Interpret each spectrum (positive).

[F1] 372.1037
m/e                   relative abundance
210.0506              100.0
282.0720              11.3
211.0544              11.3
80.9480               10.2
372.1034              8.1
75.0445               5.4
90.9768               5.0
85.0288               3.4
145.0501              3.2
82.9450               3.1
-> Neutral losses: C6H10O5 to 210.0506. By mass alone: 75.0445 C3H7O2+. Formula: undetermined. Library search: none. RT = 0.5 min

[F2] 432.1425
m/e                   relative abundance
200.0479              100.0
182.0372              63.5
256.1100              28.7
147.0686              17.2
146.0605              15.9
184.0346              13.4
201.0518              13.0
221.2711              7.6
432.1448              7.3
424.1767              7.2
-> Tentative composition C19H27ClNO8+. Likely class: Organooxygen compounds. RT = 1.3 min.
Peaks: m/z 146.0605 C9H8NO+; m/z 147.0686 C9H9NO+•; m/z 182.0372 C9H9ClNO+; m/z 200.0479 C9H11ClNO2+; m/z 256.1100 C13H19ClNO2+; m/z 432.1448 C19H27ClNO8+ precursor

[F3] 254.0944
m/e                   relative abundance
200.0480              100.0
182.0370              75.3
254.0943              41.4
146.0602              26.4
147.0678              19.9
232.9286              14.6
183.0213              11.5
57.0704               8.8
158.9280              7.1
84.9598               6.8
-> Tentative composition C13H17ClNO2+. This ion alone may not settle the call. RT = 2.5 min.
Peaks: m/z 57.0704 C4H9+; m/z 146.0602 C9H8NO+; m/z 147.0678 C9H9NO+•; m/z 182.0370 C9H9ClNO+; m/z 183.0213 C9H8ClO2+; m/z 200.0480 C9H11ClNO2+; m/z 254.0943 C13H17ClNO2+ precursor

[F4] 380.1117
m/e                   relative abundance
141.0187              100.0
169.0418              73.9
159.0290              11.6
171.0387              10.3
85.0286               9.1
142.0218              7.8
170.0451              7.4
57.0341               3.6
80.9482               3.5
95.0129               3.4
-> By mass alone: 159.0290 C6H7O5+, 141.0187 C6H5O4+, 85.0286 C4H5O2+. Formula: undetermined. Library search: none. RT = 3.0 min

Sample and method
Organism: Homo sapiens
Mass spectrometer: Q Exactive
Study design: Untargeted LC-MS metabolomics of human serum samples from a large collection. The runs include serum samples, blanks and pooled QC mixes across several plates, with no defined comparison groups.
Material: serum
Study: U19 T1000 Serum Untargeted Metabolomics
MassIVE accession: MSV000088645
